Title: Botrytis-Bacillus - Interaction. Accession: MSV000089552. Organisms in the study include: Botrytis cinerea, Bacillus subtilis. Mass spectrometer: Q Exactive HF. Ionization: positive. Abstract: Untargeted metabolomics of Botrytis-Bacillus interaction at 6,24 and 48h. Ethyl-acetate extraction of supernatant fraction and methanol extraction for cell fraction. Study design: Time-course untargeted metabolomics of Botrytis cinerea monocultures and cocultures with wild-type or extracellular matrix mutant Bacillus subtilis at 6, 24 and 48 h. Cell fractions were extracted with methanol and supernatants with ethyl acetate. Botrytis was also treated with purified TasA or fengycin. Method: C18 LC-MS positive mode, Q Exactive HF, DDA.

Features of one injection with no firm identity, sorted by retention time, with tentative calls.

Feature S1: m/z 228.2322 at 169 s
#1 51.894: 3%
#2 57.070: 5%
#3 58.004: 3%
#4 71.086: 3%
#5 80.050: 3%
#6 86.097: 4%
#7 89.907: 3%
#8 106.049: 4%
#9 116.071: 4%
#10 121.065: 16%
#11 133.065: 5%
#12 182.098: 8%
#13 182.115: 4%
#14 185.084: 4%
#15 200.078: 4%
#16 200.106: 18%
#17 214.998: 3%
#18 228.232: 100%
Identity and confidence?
The ion is C14H30NO+. A better scan would help confirm this.

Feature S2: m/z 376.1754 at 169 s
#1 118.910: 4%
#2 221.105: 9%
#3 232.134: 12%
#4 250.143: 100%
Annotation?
Best ion formula, uncertain: C20H26NO6+. (p = 0.88).
Annotated peaks: 232.134 C14H18NO2+ | 250.143 C14H20NO3+

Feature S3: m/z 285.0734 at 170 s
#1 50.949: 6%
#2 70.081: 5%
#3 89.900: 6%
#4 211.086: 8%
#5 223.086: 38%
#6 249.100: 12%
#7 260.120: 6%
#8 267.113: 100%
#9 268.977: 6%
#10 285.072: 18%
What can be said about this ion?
The ion is C14H14NaO5+. This ion alone may not settle the call. Much of the strong signal is not assigned to this ion.
